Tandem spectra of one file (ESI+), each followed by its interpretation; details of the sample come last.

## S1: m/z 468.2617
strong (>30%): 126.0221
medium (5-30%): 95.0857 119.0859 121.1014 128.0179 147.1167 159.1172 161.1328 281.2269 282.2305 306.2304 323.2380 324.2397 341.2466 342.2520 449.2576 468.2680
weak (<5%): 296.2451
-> Small ions: 161.1328 C12H17+, 159.1172 C12H15+, 147.1167 C11H15+, 121.1014 C9H13+, 119.0859 C9H11+, 95.0857 C7H11+. No confident formula. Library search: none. tR 203 s.

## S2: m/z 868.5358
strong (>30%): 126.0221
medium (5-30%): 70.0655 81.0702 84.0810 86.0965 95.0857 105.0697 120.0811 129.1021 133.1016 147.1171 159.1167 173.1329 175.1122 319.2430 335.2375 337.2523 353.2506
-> Small ions: 173.1329 C13H17+, 159.1167 C12H15+, 147.1171 C11H15+, 133.1016 C10H13+, 120.0811 C8H10N+, 105.0697 C8H9+, 95.0857 C7H11+, 86.0965 C5H12N+, 84.0810 C5H10N+, 81.0702 C6H9+, 70.0655 C4H8N+. Commonly read as 84.0810 (lysine or pipecolate immonium), though other structures fit. No confident formula. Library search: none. tR 237 s.

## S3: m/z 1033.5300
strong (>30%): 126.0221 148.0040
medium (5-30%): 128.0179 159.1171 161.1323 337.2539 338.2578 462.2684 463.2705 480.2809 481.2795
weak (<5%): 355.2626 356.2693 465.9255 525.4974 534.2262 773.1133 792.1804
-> Small ions: 161.1323 C12H17+, 159.1171 C12H15+. No confident formula. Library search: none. tR 239 s.

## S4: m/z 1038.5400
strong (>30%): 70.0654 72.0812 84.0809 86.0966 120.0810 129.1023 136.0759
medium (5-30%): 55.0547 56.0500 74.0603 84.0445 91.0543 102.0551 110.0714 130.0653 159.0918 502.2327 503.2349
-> Small ions: 159.0918 C10H11N2+, 136.0759 C8H10NO+, 130.0653 C9H8N+, 129.1023 C6H13N2O+, 120.0810 C8H10N+, 110.0714 C5H8N3+, 102.0551 C4H8NO2+, 91.0543 C7H7+, 86.0966 C5H12N+, 84.0809 C5H10N+, 84.0445 C4H6NO+, 74.0603 C3H8NO+, 72.0812 C4H10N+, 70.0654 C4H8N+, 56.0500 C3H6N+, 55.0547 C4H7+. Commonly read as 159.0918 (tryptophan immonium), 136.0759 (tyrosine immonium), 130.0653 (indole methylene), though other structures fit. No confident formula. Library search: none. tR 280 s.

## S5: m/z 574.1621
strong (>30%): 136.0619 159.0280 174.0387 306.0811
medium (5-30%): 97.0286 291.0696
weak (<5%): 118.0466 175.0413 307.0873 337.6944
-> Small ions: 136.0619 C5H6N5+, 97.0286 C5H5O2+. Commonly read as 136.0619 (protonated adenine), though other structures fit. No confident formula. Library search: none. tR 23 s.

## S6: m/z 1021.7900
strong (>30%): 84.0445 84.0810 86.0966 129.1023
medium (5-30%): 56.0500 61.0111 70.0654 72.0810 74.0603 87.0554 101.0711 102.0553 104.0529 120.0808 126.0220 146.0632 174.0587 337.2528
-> Small ions: 129.1023 C6H13N2O+, 120.0808 C8H10N+, 102.0553 C4H8NO2+, 101.0711 C4H9N2O+, 87.0554 C3H7N2O+, 86.0966 C5H12N+, 84.0810 C5H10N+, 84.0445 C4H6NO+, 74.0603 C3H8NO+, 72.0810 C4H10N+, 70.0654 C4H8N+, 56.0500 C3H6N+. Commonly read as 120.0808 (phenylalanine immonium), 86.0966 (leucine or isoleucine immonium), 84.0810 (lysine or pipecolate immonium), though other structures fit. No confident formula. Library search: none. tR 249 s.

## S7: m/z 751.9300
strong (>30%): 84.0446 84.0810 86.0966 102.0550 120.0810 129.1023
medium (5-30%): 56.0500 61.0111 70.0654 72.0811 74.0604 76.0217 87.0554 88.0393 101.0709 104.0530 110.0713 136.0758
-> Small ions: 136.0758 C8H10NO+, 129.1023 C6H13N2O+, 120.0810 C8H10N+, 110.0713 C5H8N3+, 102.0550 C4H8NO2+, 101.0709 C4H9N2O+, 88.0393 C3H6NO2+, 87.0554 C3H7N2O+, 86.0966 C5H12N+, 84.0810 C5H10N+, 84.0446 C4H6NO+, 74.0604 C3H8NO+, 72.0811 C4H10N+, 70.0654 C4H8N+, 56.0500 C3H6N+. Commonly read as 120.0810 (phenylalanine immonium), 86.0966 (leucine or isoleucine immonium), 84.0810 (lysine or pipecolate immonium), though other structures fit. No confident formula. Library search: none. tR 257 s.

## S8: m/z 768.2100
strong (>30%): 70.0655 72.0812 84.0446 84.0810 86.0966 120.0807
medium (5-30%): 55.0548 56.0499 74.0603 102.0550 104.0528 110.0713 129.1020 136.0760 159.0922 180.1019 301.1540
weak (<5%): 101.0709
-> Small ions: 159.0922 C10H11N2+, 136.0760 C8H10NO+, 120.0807 C8H10N+, 110.0713 C5H8N3+, 102.0550 C4H8NO2+, 86.0966 C5H12N+, 84.0810 C5H10N+, 84.0446 C4H6NO+, 74.0603 C3H8NO+, 72.0812 C4H10N+, 70.0655 C4H8N+, 56.0499 C3H6N+, 55.0548 C4H7+. Commonly read as 159.0922 (tryptophan immonium), 136.0760 (tyrosine immonium), 120.0807 (phenylalanine immonium), though other structures fit. No confident formula. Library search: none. tR 283 s.

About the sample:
Sample origin: Mus musculus
Mass spectrometer: Q Exactive
Run details: material: gallbladder; extract: methanol-water (1:1); method: reverse phase C18, positive ESI, Q Exactive
Study: ABX 3D Mouse Plates 1-16
Accession: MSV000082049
